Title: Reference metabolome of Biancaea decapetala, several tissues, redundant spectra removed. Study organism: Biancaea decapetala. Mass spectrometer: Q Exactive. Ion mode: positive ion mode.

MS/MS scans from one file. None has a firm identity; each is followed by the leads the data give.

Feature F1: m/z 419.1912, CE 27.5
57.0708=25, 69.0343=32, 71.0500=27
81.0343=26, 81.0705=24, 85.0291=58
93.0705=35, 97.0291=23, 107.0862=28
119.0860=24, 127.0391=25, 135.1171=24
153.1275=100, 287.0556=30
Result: C19H31O10+; most likely C19H30O10 as [M+H]+. No structure assigned. (p = 0.86).
Annotated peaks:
- m/z 57.0708 C4H9+
- m/z 69.0343 C4H5O+
- m/z 71.0500 C4H7O+
- m/z 81.0343 C5H5O+
- m/z 81.0705 C6H9+
- m/z 85.0291 C4H5O2+
- m/z 93.0705 C7H9+
- m/z 97.0291 C5H5O2+
- m/z 107.0862 C8H11+
- m/z 119.0860 C9H11+
- m/z 127.0391 C6H7O3+
- m/z 135.1171 C10H15+
- m/z 153.1275 C10H17O+

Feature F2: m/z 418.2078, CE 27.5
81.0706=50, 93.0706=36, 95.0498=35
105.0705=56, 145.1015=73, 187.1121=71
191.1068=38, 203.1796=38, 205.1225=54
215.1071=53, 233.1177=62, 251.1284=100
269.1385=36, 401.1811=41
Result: C19H32NO9+; most likely C19H28O9 as [M+NH4]+. No structure assigned. (p = 0.83).
Annotated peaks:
- m/z 81.0706 C6H9+
- m/z 93.0706 C7H9+
- m/z 95.0498 C6H7O+
- m/z 105.0705 C8H9+
- m/z 145.1015 C11H13+
- m/z 187.1121 C13H15O+
- m/z 191.1068 C12H15O2+
- m/z 203.1796 C15H23+
- m/z 205.1225 C13H17O2+
- m/z 215.1071 C14H15O2+
- m/z 251.1284 C14H19O4+
- m/z 269.1385 C14H21O5+
- m/z 401.1811 C19H29O9+ loss of NH3

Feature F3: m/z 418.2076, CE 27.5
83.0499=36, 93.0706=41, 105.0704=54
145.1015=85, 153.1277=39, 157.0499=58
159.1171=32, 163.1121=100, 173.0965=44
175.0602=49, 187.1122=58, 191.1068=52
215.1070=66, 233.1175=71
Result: C19H32NO9+; most likely C19H28O9 as [M+NH4]+. No structure assigned. (p = 0.84).
Annotated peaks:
- m/z 83.0499 C5H7O+
- m/z 93.0706 C7H9+
- m/z 105.0704 C8H9+
- m/z 145.1015 C11H13+
- m/z 153.1277 C10H17O+
- m/z 157.0499 C7H9O4+
- m/z 159.1171 C12H15+
- m/z 163.1121 C11H15O+
- m/z 173.0965 C12H13O+
- m/z 175.0602 C7H11O5+
- m/z 187.1122 C13H15O+
- m/z 191.1068 C12H15O2+
- m/z 215.1070 C14H15O2+

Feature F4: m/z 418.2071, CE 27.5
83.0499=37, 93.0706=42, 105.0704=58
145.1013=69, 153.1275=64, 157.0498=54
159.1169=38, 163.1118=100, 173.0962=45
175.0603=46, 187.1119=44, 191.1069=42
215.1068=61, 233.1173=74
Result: C19H32NO9+; most likely C19H28O9 as [M+NH4]+. No structure assigned. (p = 0.85).
Annotated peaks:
- m/z 83.0499 C5H7O+
- m/z 93.0706 C7H9+
- m/z 105.0704 C8H9+
- m/z 145.1013 C11H13+
- m/z 153.1275 C10H17O+
- m/z 157.0498 C7H9O4+
- m/z 159.1169 C12H15+
- m/z 163.1118 C11H15O+
- m/z 173.0962 C12H13O+
- m/z 175.0603 C7H11O5+
- m/z 187.1119 C13H15O+
- m/z 191.1069 C12H15O2+
- m/z 215.1068 C14H15O2+

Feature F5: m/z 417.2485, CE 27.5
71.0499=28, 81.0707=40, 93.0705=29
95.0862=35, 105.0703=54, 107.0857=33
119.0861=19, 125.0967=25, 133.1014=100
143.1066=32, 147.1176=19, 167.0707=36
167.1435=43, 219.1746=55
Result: C21H37O8+; most likely C21H36O8 as [M+H]+. No structure assigned. (p = 0.81).
Annotated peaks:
- m/z 71.0499 C4H7O+
- m/z 81.0707 C6H9+
- m/z 93.0705 C7H9+
- m/z 95.0862 C7H11+
- m/z 105.0703 C8H9+
- m/z 107.0857 C8H11+
- m/z 119.0861 C9H11+
- m/z 125.0967 C8H13O+
- m/z 133.1014 C10H13+
- m/z 143.1066 C8H15O2+
- m/z 147.1176 C11H15+
- m/z 167.0707 C9H11O3+
- m/z 167.1435 C11H19O+
- m/z 219.1746 C15H23O+

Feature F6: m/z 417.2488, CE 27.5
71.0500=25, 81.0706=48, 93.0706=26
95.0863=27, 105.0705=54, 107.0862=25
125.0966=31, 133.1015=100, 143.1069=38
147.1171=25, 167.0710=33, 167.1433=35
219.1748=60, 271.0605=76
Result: C21H37O8+; most likely C21H36O8 as [M+H]+. No structure assigned. (p = 0.80).
Annotated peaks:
- m/z 71.0500 C4H7O+
- m/z 81.0706 C6H9+
- m/z 93.0706 C7H9+
- m/z 95.0863 C7H11+
- m/z 105.0705 C8H9+
- m/z 107.0862 C8H11+
- m/z 125.0966 C8H13O+
- m/z 133.1015 C10H13+
- m/z 143.1069 C8H15O2+
- m/z 147.1171 C11H15+
- m/z 167.0710 C9H11O3+
- m/z 167.1433 C11H19O+
- m/z 219.1748 C15H23O+

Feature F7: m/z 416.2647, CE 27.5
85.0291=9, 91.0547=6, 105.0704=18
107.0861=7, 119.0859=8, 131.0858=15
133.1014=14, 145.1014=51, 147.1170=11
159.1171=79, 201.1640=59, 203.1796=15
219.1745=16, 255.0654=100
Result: C21H38NO7+; most likely C21H34O7 as [M+NH4]+. No structure assigned. (p = 0.93).
Annotated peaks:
- m/z 85.0291 C4H5O2+
- m/z 91.0547 C7H7+
- m/z 105.0704 C8H9+
- m/z 107.0861 C8H11+
- m/z 119.0859 C9H11+
- m/z 131.0858 C10H11+
- m/z 133.1014 C10H13+
- m/z 145.1014 C11H13+
- m/z 147.1170 C11H15+
- m/z 159.1171 C12H15+
- m/z 201.1640 C15H21+
- m/z 203.1796 C15H23+
- m/z 219.1745 C15H23O+

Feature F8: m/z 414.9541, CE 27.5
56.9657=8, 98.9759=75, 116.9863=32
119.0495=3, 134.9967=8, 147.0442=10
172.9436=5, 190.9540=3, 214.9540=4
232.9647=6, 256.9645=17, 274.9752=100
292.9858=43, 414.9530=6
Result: Likely inorganic or metal-containing ion. (p = 0.80)

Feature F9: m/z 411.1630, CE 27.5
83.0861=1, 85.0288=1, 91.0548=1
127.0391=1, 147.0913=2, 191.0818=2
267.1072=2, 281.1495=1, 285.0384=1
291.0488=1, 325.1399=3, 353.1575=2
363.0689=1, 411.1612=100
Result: By mass alone: 127.0391 C6H7O3+, 91.0548 C7H7+, 85.0288 C4H5O2+, 83.0861 C6H11+. Possible markers: 91.0548 (benzyl or tropylium).

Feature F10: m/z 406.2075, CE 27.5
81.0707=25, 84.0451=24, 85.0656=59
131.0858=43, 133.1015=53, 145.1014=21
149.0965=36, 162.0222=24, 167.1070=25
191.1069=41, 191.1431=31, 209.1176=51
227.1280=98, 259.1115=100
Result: Ion formula C18H32NO9+; adduct and structure open. (p = 1.00).
Annotated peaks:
- m/z 81.0707 C6H9+
- m/z 85.0656 C5H9O+
- m/z 131.0858 C10H11+
- m/z 133.1015 C10H13+
- m/z 145.1014 C11H13+
- m/z 149.0965 C10H13O+
- m/z 167.1070 C10H15O2+
- m/z 191.1069 C12H15O2+
- m/z 191.1431 C13H19O+
- m/z 209.1176 C12H17O3+
- m/z 227.1280 C12H19O4+

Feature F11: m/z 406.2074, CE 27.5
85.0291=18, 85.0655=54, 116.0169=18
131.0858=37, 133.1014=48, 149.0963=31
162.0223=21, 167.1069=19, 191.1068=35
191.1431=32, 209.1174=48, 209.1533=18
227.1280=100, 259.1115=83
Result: [M+NH4]+ of C18H28O9; probably 12:4+3O fatty acyl hexoside, O=C(O)CC1CCC(=O)C1CC=CCCOC1OC(CO)C(O)C(O)C1O or a near isomer. (p = 0.70).
Annotated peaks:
- m/z 85.0291 C4H5O2+
- m/z 85.0655 C5H9O+
- m/z 131.0858 C10H11+
- m/z 133.1014 C10H13+
- m/z 149.0963 C10H13O+
- m/z 167.1069 C10H15O2+
- m/z 191.1068 C12H15O2+
- m/z 191.1431 C13H19O+
- m/z 209.1174 C12H17O3+
- m/z 209.1533 C13H21O2+
- m/z 227.1280 C12H19O4+
Candidates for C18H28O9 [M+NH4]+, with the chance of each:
- 12:4+3O fatty acyl hexoside, O=C(O)CC1CCC(=O)C1CC=CCCOC1OC(CO)C(O)C(O)C1O, p=0.13
- O=C(O)CC1CCC(=O)C1CC=CCCOC1C(CO)OC(O)C(O)C1O, p=0.04
- CC=CC(CC1C(=O)CCC1CC(=O)O)OC1OC(CO)C(O)C(O)C1O, p=0.03
- something else, p=0.80

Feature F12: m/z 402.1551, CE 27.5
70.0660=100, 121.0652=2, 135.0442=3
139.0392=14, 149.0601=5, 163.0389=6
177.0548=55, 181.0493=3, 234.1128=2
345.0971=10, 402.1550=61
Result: Tentative composition C21H24NO7+. (p = 0.65).
Annotated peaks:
- m/z 70.0660 C4H8N+
- m/z 139.0392 C7H7O3+
- m/z 149.0601 C9H9O2+
- m/z 163.0389 C9H7O3+
- m/z 177.0548 C10H9O3+
- m/z 345.0971 C18H17O7+ loss of C3H7N
- m/z 402.1550 precursor
Candidates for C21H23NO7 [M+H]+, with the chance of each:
- Oc1cc(C2Oc3c(c(O)cc(O)c3C3CCN3C3CC3)CC2O)cc(O)c1O (in silico), p=0.11
- something else, p=0.89

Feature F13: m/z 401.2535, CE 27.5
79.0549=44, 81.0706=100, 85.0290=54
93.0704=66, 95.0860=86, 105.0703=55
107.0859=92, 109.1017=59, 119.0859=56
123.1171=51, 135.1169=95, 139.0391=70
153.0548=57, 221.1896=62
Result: C21H37O7+; most likely C21H36O7 as [M+H]+. No structure assigned. (p = 0.74).
Annotated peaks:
- m/z 79.0549 C6H7+
- m/z 81.0706 C6H9+
- m/z 85.0290 C4H5O2+
- m/z 93.0704 C7H9+
- m/z 95.0860 C7H11+
- m/z 105.0703 C8H9+
- m/z 107.0859 C8H11+
- m/z 109.1017 C8H13+
- m/z 119.0859 C9H11+
- m/z 123.1171 C9H15+
- m/z 135.1169 C10H15+
- m/z 139.0391 C7H7O3+
- m/z 153.0548 C8H9O3+
- m/z 221.1896 C15H25O+

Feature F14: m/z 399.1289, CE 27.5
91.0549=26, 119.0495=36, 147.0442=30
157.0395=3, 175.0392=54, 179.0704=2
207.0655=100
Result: [M+H]+ of C18H22O10; a weak lead is 3-O-sinapoylquinic acid, COc1cc(C=CC(=O)OC2CC(O)(C(=O)O)CC(O)C2O)cc(OC)c1O or something close to it. (p = 0.50).
Annotated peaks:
- m/z 91.0549 C7H7+
- m/z 119.0495 C8H7O+
- m/z 147.0442 C9H7O2+
- m/z 175.0392 C10H7O3+
- m/z 207.0655 C11H11O4+
Candidates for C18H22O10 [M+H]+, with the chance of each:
- 3-O-sinapoylquinic acid, COc1cc(C=CC(=O)OC2CC(O)(C(=O)O)CC(O)C2O)cc(OC)c1O, p=0.13
- 4-Sinapoylquinic acid, COc1cc(C=CC(=O)OC2C(O)CC(O)(C(=O)O)CC2O)cc(OC)c1O, p=0.04
- something else, p=0.83

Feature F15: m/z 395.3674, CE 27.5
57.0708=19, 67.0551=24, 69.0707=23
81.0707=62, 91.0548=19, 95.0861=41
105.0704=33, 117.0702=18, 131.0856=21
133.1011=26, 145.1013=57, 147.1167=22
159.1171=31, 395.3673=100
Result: C29H47+; most likely C29H50O2 as [M+H-2H2O]+. No structure assigned. (p = 0.86).
Annotated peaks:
- m/z 57.0708 C4H9+
- m/z 67.0551 C5H7+
- m/z 69.0707 C5H9+
- m/z 81.0707 C6H9+
- m/z 91.0548 C7H7+
- m/z 95.0861 C7H11+
- m/z 105.0704 C8H9+
- m/z 117.0702 C9H9+
- m/z 131.0856 C10H11+
- m/z 133.1011 C10H13+
- m/z 145.1013 C11H13+
- m/z 147.1167 C11H15+
- m/z 159.1171 C12H15+
- m/z 395.3673 precursor

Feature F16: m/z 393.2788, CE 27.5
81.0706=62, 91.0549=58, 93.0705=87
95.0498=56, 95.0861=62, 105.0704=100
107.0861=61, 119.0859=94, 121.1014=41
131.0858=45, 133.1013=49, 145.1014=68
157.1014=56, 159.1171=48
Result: C27H37O2+; most likely C27H36O2 as [M+H]+. No structure assigned. (p = 0.75).
Annotated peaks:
- m/z 81.0706 C6H9+
- m/z 91.0549 C7H7+
- m/z 93.0705 C7H9+
- m/z 95.0498 C6H7O+
- m/z 95.0861 C7H11+
- m/z 105.0704 C8H9+
- m/z 107.0861 C8H11+
- m/z 119.0859 C9H11+
- m/z 121.1014 C9H13+
- m/z 131.0858 C10H11+
- m/z 133.1013 C10H13+
- m/z 145.1014 C11H13+
- m/z 157.1014 C12H13+
- m/z 159.1171 C12H15+
Candidates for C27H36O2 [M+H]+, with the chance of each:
- 3-hydroxy-10'-apo-alpha-carotenal, CC(C=CC=O)=CC=CC=C(C)C=CC=C(C)C=CC1C(C)=CC(O)CC1(C)C, p=0.37
- something else, p=0.63

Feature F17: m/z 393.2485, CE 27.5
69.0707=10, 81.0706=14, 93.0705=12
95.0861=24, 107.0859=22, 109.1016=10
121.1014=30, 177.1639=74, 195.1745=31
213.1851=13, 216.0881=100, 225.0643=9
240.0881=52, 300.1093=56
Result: C19H37O8+; most likely C19H36O8 as [M+H]+. No structure assigned. (p = 0.99).
Annotated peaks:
- m/z 69.0707 C5H9+
- m/z 81.0706 C6H9+
- m/z 93.0705 C7H9+
- m/z 95.0861 C7H11+
- m/z 107.0859 C8H11+
- m/z 109.1016 C8H13+
- m/z 121.1014 C9H13+
- m/z 177.1639 C13H21+
- m/z 195.1745 C13H23O+
- m/z 213.1851 C13H25O2+

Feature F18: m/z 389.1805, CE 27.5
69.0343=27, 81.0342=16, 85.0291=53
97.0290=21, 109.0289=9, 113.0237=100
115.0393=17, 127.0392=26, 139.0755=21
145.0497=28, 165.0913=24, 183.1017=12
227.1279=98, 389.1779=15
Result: Neutral losses: C6H10O5 to 227.1279. Formula candidates: C18H29O9+ 0.82. If right, neutral C18H28O9, [M+H]+. If C18H29O9+: assigned ions: 227.1279 C12H19O4+, 183.1017 C10H15O3+, 165.0913 C10H13O2+, 145.0497 C6H9O4+, 139.0755 C8H11O2+, 127.0392 C6H7O3+, 115.0393 C5H7O3+, 113.0237 C5H5O3+, 109.0289 C6H5O2+, 97.0290 C5H5O2+, 85.0291 C4H5O2+, 81.0342 C5H5O+, 69.0343 C4H5O+.

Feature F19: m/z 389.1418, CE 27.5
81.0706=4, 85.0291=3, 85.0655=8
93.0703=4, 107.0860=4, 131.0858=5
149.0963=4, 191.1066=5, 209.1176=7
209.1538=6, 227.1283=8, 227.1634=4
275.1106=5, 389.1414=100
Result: By mass alone: 149.0963 C10H13O+, 131.0858 C10H11+, 107.0860 C8H11+, 93.0703 C7H9+, 85.0291 C4H5O2+.

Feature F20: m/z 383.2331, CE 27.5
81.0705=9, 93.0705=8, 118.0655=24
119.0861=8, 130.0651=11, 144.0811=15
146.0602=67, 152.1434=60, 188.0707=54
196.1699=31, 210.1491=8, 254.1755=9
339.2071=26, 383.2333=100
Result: C23H31N2O3+; most likely C23H30N2O3 as [M+H]+. No structure assigned. (p = 0.88).
Annotated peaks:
- m/z 81.0705 C6H9+
- m/z 93.0705 C7H9+
- m/z 118.0655 C8H8N+
- m/z 119.0861 C9H11+
- m/z 130.0651 C9H8N+
- m/z 144.0811 C10H10N+
- m/z 146.0602 C9H8NO+
- m/z 152.1434 C10H18N+
- m/z 188.0707 C11H10NO2+
- m/z 196.1699 C12H22NO+
- m/z 210.1491 C12H20NO2+
- m/z 254.1755 C14H24NO3+
- m/z 339.2071 C21H27N2O2+ loss of C2H4O
- m/z 383.2333 precursor

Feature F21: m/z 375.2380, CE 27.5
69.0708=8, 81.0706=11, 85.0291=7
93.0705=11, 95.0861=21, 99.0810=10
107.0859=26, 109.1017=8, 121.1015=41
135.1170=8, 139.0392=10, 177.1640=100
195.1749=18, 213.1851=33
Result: [M+H]+ of C19H34O7; a weak lead is Tsangane L 3-glucoside, CC1=C(CCC(C)O)C(C)(C)CC(OC2OC(CO)C(O)C(O)C2O)C1 or something close to it. Class: Prenol lipids. (p = 0.63).
Annotated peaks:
- m/z 69.0708 C5H9+
- m/z 81.0706 C6H9+
- m/z 85.0291 C4H5O2+
- m/z 93.0705 C7H9+
- m/z 95.0861 C7H11+
- m/z 99.0810 C6H11O+
- m/z 107.0859 C8H11+
- m/z 109.1017 C8H13+
- m/z 121.1015 C9H13+
- m/z 135.1170 C10H15+
- m/z 139.0392 C7H7O3+
- m/z 177.1640 C13H21+
- m/z 195.1749 C13H23O+
- m/z 213.1851 C13H25O2+
Candidates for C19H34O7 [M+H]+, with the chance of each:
- Tsangane L 3-glucoside, CC1=C(CCC(C)O)C(C)(C)CC(OC2OC(CO)C(O)C(O)C2O)C1, p=0.33
- CC1=C(CCC(C)OC2OC(CO)C(O)C(O)C2O)C(C)(C)CC(O)C1, p=0.12
- something else, p=0.55

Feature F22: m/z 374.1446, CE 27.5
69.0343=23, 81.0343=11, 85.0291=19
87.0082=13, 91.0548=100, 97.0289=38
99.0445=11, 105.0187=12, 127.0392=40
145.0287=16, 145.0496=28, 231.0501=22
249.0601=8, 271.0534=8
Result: [M+NH4]+ of C16H20O9; a weak lead is O=C(O)CC(=O)OCC1OC(OCc2ccccc2)C(O)C(O)C1O or something close to it. (p = 0.53).
Annotated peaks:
- m/z 69.0343 C4H5O+
- m/z 81.0343 C5H5O+
- m/z 85.0291 C4H5O2+
- m/z 87.0082 C3H3O3+
- m/z 91.0548 C7H7+
- m/z 97.0289 C5H5O2+
- m/z 99.0445 C5H7O2+
- m/z 105.0187 C3H5O4+
- m/z 127.0392 C6H7O3+
- m/z 145.0287 C9H5O2+
- m/z 145.0496 C6H9O4+
- m/z 231.0501 C9H11O7+
- m/z 249.0601 C9H13O8+
Candidates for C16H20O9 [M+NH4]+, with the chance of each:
- O=C(O)CC(=O)OCC1OC(OCc2ccccc2)C(O)C(O)C1O, p=0.53
- something else, p=0.47

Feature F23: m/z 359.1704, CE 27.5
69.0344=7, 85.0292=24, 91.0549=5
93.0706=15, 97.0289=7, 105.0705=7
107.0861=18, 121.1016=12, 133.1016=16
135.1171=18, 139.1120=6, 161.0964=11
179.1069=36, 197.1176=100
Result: [M+H]+ of C17H26O8; a weak lead is CC1(C)CC(OC2OC(CO)C(O)C(O)C2O)CC2(C)OC(=O)C=C12 or something close to it. (p = 0.60).
Annotated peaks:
- m/z 69.0344 C4H5O+
- m/z 85.0292 C4H5O2+
- m/z 91.0549 C7H7+
- m/z 93.0706 C7H9+
- m/z 97.0289 C5H5O2+
- m/z 105.0705 C8H9+
- m/z 107.0861 C8H11+
- m/z 121.1016 C9H13+
- m/z 133.1016 C10H13+
- m/z 135.1171 C10H15+
- m/z 139.1120 C9H15O+
- m/z 161.0964 C11H13O+
- m/z 179.1069 C11H15O2+
- m/z 197.1176 C11H17O3+
Candidates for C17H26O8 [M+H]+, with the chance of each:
- CC1(C)CC(OC2OC(CO)C(O)C(O)C2O)CC2(C)OC(=O)C=C12, p=0.60
- something else, p=0.40

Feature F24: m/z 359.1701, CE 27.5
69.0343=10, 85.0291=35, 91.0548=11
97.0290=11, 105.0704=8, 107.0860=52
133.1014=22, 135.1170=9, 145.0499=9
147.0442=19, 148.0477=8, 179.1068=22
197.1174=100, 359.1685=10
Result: [M+H]+ of C17H26O8; a weak lead is CC1(C)CC(OC2OC(CO)C(O)C(O)C2O)CC2(C)OC(=O)C=C12 or something close to it. Class: Organooxygen compounds. (p = 0.58).
Annotated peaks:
- m/z 69.0343 C4H5O+
- m/z 85.0291 C4H5O2+
- m/z 91.0548 C7H7+
- m/z 97.0290 C5H5O2+
- m/z 105.0704 C8H9+
- m/z 107.0860 C8H11+
- m/z 133.1014 C10H13+
- m/z 135.1170 C10H15+
- m/z 145.0499 C6H9O4+
- m/z 147.0442 C9H7O2+
- m/z 179.1068 C11H15O2+
- m/z 197.1174 C11H17O3+
- m/z 359.1685 precursor
Candidates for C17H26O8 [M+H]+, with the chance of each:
- CC1(C)CC(OC2OC(CO)C(O)C(O)C2O)CC2(C)OC(=O)C=C12, p=0.58
- something else, p=0.42

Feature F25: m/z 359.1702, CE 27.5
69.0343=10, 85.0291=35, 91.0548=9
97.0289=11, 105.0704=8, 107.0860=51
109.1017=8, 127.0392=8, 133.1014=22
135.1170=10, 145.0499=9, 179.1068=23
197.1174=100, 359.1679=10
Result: [M+H]+ of C17H26O8; a weak lead is CC1(C)CC(OC2OC(CO)C(O)C(O)C2O)CC2(C)OC(=O)C=C12 or something close to it. (p = 0.59).
Annotated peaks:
- m/z 69.0343 C4H5O+
- m/z 85.0291 C4H5O2+
- m/z 91.0548 C7H7+
- m/z 97.0289 C5H5O2+
- m/z 105.0704 C8H9+
- m/z 107.0860 C8H11+
- m/z 109.1017 C8H13+
- m/z 127.0392 C6H7O3+
- m/z 133.1014 C10H13+
- m/z 135.1170 C10H15+
- m/z 145.0499 C6H9O4+
- m/z 179.1068 C11H15O2+
- m/z 197.1174 C11H17O3+
- m/z 359.1679 precursor
Candidates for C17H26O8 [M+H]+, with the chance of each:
- CC1(C)CC(OC2OC(CO)C(O)C(O)C2O)CC2(C)OC(=O)C=C12, p=0.59
- something else, p=0.41

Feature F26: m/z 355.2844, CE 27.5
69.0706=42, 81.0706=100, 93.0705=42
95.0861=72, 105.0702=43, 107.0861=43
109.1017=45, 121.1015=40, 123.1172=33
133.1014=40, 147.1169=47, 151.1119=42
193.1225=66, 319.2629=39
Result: C21H39O4+; most likely C21H38O4 as [M+H]+. No structure assigned. (p = 0.85).
Annotated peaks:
- m/z 69.0706 C5H9+
- m/z 81.0706 C6H9+
- m/z 93.0705 C7H9+
- m/z 95.0861 C7H11+
- m/z 105.0702 C8H9+
- m/z 107.0861 C8H11+
- m/z 109.1017 C8H13+
- m/z 121.1015 C9H13+
- m/z 123.1172 C9H15+
- m/z 133.1014 C10H13+
- m/z 147.1169 C11H15+
- m/z 151.1119 C10H15O+
- m/z 193.1225 C12H17O2+
- m/z 319.2629 C21H35O2+ loss of 2 H2O
Candidates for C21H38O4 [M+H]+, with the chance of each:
- Rioprostil, CCCCC(C)(O)CC=CC1C(O)CC(=O)C1CCCCCCCO, p=0.14
- CCCCCCCCCC1OC1C=CC(C)(O)CCC(C)(C)C(=O)O, p=0.04
- something else, p=0.82

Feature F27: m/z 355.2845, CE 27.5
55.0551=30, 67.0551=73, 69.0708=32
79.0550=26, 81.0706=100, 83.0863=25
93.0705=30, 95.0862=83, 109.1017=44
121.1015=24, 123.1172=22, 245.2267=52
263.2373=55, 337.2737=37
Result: C21H39O4+; most likely C21H38O4 as [M+H]+. No structure assigned. (p = 0.97).
Annotated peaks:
- m/z 55.0551 C4H7+
- m/z 67.0551 C5H7+
- m/z 69.0708 C5H9+
- m/z 79.0550 C6H7+
- m/z 81.0706 C6H9+
- m/z 83.0863 C6H11+
- m/z 93.0705 C7H9+
- m/z 95.0862 C7H11+
- m/z 109.1017 C8H13+
- m/z 121.1015 C9H13+
- m/z 123.1172 C9H15+
- m/z 245.2267 C18H29+
- m/z 263.2373 C18H31O+ loss of C3H8O3
- m/z 337.2737 C21H37O3+ loss of H2O

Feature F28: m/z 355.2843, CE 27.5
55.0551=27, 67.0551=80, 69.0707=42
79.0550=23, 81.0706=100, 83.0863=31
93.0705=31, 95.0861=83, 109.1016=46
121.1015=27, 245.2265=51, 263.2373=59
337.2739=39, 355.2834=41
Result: C21H39O4+; most likely C21H38O4 as [M+H]+. No structure assigned. (p = 0.97).
Annotated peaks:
- m/z 55.0551 C4H7+
- m/z 67.0551 C5H7+
- m/z 69.0707 C5H9+
- m/z 79.0550 C6H7+
- m/z 81.0706 C6H9+
- m/z 83.0863 C6H11+
- m/z 93.0705 C7H9+
- m/z 95.0861 C7H11+
- m/z 109.1016 C8H13+
- m/z 121.1015 C9H13+
- m/z 245.2265 C18H29+
- m/z 263.2373 C18H31O+ loss of C3H8O3
- m/z 337.2739 C21H37O3+ loss of H2O
- m/z 355.2834 precursor

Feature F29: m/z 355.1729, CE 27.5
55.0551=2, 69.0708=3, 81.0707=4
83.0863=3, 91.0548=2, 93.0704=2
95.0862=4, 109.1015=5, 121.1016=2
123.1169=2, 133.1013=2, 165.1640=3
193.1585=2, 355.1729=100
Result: Tentative composition C16H28NaO7+. The call may need more than this one scan. (p = 0.76).
Annotated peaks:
- m/z 55.0551 C4H7+
- m/z 69.0708 C5H9+
- m/z 81.0707 C6H9+
- m/z 83.0863 C6H11+
- m/z 91.0548 C7H7+
- m/z 93.0704 C7H9+
- m/z 95.0862 C7H11+
- m/z 109.1015 C8H13+
- m/z 121.1016 C9H13+
- m/z 123.1169 C9H15+
- m/z 133.1013 C10H13+
- m/z 165.1640 C12H21+
- m/z 193.1585 C13H21O+
- m/z 355.1729 precursor
